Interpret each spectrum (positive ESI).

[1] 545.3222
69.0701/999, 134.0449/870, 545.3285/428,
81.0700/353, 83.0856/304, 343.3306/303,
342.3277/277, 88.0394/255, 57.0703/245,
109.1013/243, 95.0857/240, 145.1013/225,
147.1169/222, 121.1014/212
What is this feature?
Candidate ion formulas, none certain: C30H45N2O7+ 0.50. If C30H45N2O7+: fragment formulas: 147.1169 C11H15+, 145.1013 C11H13+, 134.0449 C4H8NO4+, 121.1014 C9H13+, 109.1013 C8H13+, 95.0857 C7H11+, 88.0394 C3H6NO2+, 83.0856 C6H11+, 81.0700 C6H9+, 69.0701 C5H9+, 57.0703 C4H9+. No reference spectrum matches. Retention 444 s.

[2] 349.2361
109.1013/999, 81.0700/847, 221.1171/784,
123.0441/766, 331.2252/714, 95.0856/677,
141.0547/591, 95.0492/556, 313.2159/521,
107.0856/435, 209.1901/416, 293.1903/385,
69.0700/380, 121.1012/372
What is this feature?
C21H33O4+; most likely C21H32O4 as [M+H]+. No structure assigned. Estimated probability 0.78. Retention 453 s.
Fragment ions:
313.2159: C21H29O2+ loss of 2 H2O
221.1171: C13H17O3+ loss of C8H16O
209.1901: C14H25O+ loss of C7H8O3
141.0547: C7H9O3+
123.0441: C7H7O2+
121.1012: C9H13+
109.1013: C8H13+
107.0856: C8H11+
95.0856: C7H11+
95.0492: C6H7O+
81.0700: C6H9+
69.0700: C5H9+

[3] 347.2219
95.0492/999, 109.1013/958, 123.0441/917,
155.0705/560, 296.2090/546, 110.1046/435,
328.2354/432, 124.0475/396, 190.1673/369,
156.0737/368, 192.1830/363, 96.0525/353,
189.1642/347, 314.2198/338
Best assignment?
C21H31O4+; most likely C21H30O4 as [M+H]+. No structure assigned. Estimated probability 0.85. Retention 458 s.
Fragment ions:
189.1642: C14H21+ loss of C7H10O4
155.0705: C8H11O3+ loss of C13H20O
123.0441: C7H7O2+
109.1013: C8H13+
95.0492: C6H7O+

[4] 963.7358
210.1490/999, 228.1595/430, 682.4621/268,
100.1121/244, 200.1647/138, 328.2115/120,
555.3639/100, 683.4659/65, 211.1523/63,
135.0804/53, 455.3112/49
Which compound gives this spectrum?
By mass alone: 135.0804 C9H11O+, 100.1121 C6H14N+. No confident formula. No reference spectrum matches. Retention 486 s.

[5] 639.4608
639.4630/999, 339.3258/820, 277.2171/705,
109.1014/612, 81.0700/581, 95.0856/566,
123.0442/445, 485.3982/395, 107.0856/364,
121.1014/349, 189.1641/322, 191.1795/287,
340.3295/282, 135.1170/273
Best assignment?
Best ion formula, uncertain: C40H63O6+. A better scan would help confirm this. Estimated probability 0.74. Retention 573 s.
Fragment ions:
639.4630: C40H63O6+ (precursor)
485.3982: C32H53O3+ loss of C8H10O3
339.3258: C22H43O2+
277.2171: C18H29O2+
191.1795: C14H23+
189.1641: C14H21+
135.1170: C10H15+
123.0442: C7H7O2+
121.1014: C9H13+
109.1014: C8H13+
107.0856: C8H11+
95.0856: C7H11+
81.0700: C6H9+

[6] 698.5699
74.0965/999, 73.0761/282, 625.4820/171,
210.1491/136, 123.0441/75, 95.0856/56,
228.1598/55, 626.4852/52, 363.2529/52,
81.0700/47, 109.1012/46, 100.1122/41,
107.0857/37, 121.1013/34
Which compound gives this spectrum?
By mass alone: 123.0441 C7H7O2+, 95.0856 C7H11+, 74.0965 C4H12N+, 73.0761 C3H9N2+. No confident formula. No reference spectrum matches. Retention 632 s.

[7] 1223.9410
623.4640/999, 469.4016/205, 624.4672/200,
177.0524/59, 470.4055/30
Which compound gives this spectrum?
Best ion formula, uncertain: C76H128NaO10+. This ion alone may not settle the call. Some main peaks are unassigned, so the spectrum may be mixed. Retention 661 s.

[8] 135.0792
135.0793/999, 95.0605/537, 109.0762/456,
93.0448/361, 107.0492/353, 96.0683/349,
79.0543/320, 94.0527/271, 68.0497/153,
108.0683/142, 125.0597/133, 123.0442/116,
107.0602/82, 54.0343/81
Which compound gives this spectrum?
Mass differences fit HCN to 108.0683. By mass alone: 107.0602 C6H7N2+, 107.0492 C7H7O+, 95.0605 C5H7N2+, 93.0448 C5H5N2+, 79.0543 C6H7+, 68.0497 C4H6N+. No confident formula. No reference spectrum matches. Retention 674 s.

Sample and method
Source: Alternaria
Mass spectrometer: Q Exactive
Method: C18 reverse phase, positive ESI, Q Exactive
Extract: ethyl acetate
Time: 3 weeks
Material: fungal culture extract
Data set: Chemical and Genetic Fungal Diversity
Accession: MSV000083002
